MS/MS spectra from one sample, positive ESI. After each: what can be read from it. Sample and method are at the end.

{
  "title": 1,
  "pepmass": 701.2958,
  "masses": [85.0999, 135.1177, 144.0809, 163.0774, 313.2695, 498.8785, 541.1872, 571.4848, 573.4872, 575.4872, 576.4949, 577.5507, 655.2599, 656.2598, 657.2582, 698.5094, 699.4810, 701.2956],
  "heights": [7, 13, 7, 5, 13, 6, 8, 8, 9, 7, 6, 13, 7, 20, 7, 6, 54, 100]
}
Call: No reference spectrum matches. No confident formula. Low-mass fragments fit 144.0809 C10H10N+. tR 10.9 min.

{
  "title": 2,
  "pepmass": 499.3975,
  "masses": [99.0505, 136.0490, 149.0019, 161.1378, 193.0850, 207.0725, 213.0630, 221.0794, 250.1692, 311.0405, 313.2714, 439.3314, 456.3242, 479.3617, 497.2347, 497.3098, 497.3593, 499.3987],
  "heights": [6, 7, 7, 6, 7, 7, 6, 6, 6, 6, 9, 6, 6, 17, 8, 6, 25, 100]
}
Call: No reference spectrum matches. No confident formula. tR 11.0 min.

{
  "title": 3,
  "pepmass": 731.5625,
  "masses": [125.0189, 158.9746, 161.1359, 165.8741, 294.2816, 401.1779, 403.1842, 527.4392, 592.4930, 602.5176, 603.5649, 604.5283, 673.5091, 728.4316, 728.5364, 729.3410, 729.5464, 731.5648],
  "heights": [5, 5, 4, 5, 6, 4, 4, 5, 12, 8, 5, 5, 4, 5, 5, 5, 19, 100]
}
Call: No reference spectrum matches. No confident formula. tR 12.1 min.

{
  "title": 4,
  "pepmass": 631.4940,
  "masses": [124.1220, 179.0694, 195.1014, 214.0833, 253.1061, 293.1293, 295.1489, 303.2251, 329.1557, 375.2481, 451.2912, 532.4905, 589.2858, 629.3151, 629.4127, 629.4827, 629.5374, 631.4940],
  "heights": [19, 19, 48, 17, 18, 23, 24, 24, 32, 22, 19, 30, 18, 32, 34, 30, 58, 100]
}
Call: Ion formula probably C39H67O6+. A better scan would help confirm this. Some main peaks are unassigned, so the spectrum may be mixed. tR 12.8 min.

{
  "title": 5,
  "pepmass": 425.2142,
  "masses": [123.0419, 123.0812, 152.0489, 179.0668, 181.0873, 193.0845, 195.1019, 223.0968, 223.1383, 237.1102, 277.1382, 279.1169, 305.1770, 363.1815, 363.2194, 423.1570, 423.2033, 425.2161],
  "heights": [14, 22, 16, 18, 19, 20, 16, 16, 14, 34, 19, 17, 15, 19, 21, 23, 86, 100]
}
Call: Ion formula probably C20H34NaO8+. The call may need more than this one scan. tR 14.3 min.

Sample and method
Organism: Citrus sinensis
Acquired on: maXis 4G
Preparation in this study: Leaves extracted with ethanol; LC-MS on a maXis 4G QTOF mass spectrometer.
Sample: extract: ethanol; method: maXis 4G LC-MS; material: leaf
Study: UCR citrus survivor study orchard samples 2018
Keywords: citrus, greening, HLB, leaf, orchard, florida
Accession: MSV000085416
